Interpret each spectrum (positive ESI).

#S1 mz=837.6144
strong (>30%): 184.0728
medium (5-30%): 185.0752 186.0747 359.2589 361.2708 [C18H37N2O5+] 363.2882 [C23H39O3+] 474.3688 [C26H53NO4P+] 494.5656 [C34H72N+] 496.5590 834.5892 835.6827 837.6260
weak (<5%): 177.1212 180.1818 206.1357 208.0040 337.3116 [C22H41O2+] 339.2895 [C21H39O3+] 375.3458 [C22H47O4+] 467.2878 [C21H44N2O7P+] 523.6066 651.4288
-> Likely formula C47H82NO8P ([M+NH4]+, ion C47H86N2O8P+). Confidence 0.75. RT = 9.8 min

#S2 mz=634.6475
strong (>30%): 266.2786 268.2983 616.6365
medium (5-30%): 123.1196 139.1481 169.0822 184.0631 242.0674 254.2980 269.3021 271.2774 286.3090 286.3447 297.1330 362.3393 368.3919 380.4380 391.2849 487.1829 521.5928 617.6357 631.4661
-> Composition C42H84NO2+; not identified further. RT = 9.9 min

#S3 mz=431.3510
strong (>30%): 151.0748 [C9H11O2+] 163.1119 [C11H15O+] 165.0903 [C10H13O2+] 167.0686 177.0896 [C11H13O2+] 205.1212 [C13H17O2+]
medium (5-30%): 72.0388 111.1174 [C8H15+] 149.0968 [C10H13O+] 161.0588 [C10H9O2+] 161.0928 165.0524 166.0918 168.0748 175.1102 179.1048 193.0863 [C11H13O3+] 203.1076 [C13H15O2+] 203.1443 207.1003 [C12H15O3+] 219.1374 [C14H19O2+] 221.1177 [C13H17O3+]
-> Ion formula probably C28H47O3+. This scan alone may not settle the call. Confidence 0.76. RT = 10.0 min

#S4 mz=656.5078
strong (>30%): 225.0743 [C11H13O5+]
medium (5-30%): 179.0707 [C10H11O3+] 207.0635 226.0782 243.0858 [C11H15O6+]
weak (<5%): 161.0598 [C10H9O2+] 197.0795 [C10H13O4+] 264.1196 544.3593
-> Likely formula C37H66O8 ([M+NH4]+, ion C37H70NO8+). Confidence 0.78. RT = 10.2 min

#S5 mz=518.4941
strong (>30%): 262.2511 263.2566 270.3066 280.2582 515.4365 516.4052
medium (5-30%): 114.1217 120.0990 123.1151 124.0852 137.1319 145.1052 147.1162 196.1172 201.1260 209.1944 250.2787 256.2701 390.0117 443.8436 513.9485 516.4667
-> Ion formula probably C34H64NO2+. Much of the strong signal is not assigned to this ion. RT = 10.3 min

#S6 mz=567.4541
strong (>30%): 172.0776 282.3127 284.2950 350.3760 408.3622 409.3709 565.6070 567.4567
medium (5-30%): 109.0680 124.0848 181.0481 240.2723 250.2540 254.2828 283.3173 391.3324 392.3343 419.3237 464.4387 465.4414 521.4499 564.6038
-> Ranked ion formulas (unconfirmed): C36H59N2O3+ (score 0.35, explains 55%). Mass differences fit CH2O2 to 521.4499. RT = 10.5 min

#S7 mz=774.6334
strong (>30%): 184.0726
medium (5-30%): 98.1302 109.1009 [C8H13+] 120.9630 146.9810 147.1112 164.0086 186.0744 245.2224 312.3342 363.3609 [C25H47O+] 383.2495 385.2718 386.2830 432.3064 534.4035 591.5381 635.5886 770.5950 771.6036 772.6251 774.6321
-> Tentatively the lipid PC O-36:1 (C44H88NO7P, [M+H]+). Confidence 0.65. RT = 10.6 min

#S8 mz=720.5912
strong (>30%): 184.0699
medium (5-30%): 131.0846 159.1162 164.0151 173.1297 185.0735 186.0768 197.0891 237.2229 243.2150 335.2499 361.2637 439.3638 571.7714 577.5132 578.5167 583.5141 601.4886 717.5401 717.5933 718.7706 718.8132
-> Ion formula probably C40H83NO7P+. RT = 10.6 min

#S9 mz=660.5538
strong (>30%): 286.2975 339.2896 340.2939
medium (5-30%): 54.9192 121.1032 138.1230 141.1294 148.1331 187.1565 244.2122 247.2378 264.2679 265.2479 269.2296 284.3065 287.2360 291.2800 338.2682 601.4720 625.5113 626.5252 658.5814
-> Ion formula probably C41H74NO5+. RT = 11.3 min

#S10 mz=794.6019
strong (>30%): 184.0720
medium (5-30%): 124.0829 146.9810 164.0156 167.7946 173.0674 185.0821 186.0753 196.8581 214.0986 226.9585 264.2577 466.5378 510.5626 [C34H72NO+] 522.5925 523.6014 590.4746 613.5674 655.5631 [C43H75O4+] 668.5287 791.5298 794.6122 [C46H85NO7P+ precursor]
-> Tentatively the lipid PC O-38:5 (C46H84NO7P, [M+H]+). This scan alone may not settle the call. Confidence 0.65. RT = 11.6 min

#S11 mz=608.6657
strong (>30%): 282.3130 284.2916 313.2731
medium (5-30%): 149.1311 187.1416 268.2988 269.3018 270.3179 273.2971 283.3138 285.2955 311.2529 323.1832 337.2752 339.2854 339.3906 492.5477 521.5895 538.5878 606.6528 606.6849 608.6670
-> Ion formula probably C41H86NO+. This scan alone may not settle the call. RT = 11.7 min

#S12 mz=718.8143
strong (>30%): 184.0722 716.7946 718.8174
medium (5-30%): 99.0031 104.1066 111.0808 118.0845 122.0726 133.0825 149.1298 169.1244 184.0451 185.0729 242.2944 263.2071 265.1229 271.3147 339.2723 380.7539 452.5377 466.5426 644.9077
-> By mass alone: 111.0808 C7H11O+, 104.1066 C5H14NO+. RT = 11.9 min

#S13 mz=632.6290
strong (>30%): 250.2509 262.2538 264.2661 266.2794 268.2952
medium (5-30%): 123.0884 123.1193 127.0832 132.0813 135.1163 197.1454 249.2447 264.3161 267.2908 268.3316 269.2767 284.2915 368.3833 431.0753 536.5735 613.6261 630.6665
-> By mass alone: 135.1163 C10H15+, 132.0813 C9H10N+. RT = 12.8 min

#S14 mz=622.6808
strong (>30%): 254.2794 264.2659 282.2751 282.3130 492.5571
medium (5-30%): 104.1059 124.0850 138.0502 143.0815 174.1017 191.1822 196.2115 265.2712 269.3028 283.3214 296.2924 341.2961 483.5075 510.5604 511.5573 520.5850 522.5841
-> By mass alone: 104.1059 C5H14NO+. RT = 12.9 min

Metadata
Study organism: Pseudomonas aeruginosa group
Mass spectrometer: maXis
Run details: material: sputum (uncultured); health: cystic fibrosis
Title: WinCF pH Experiments
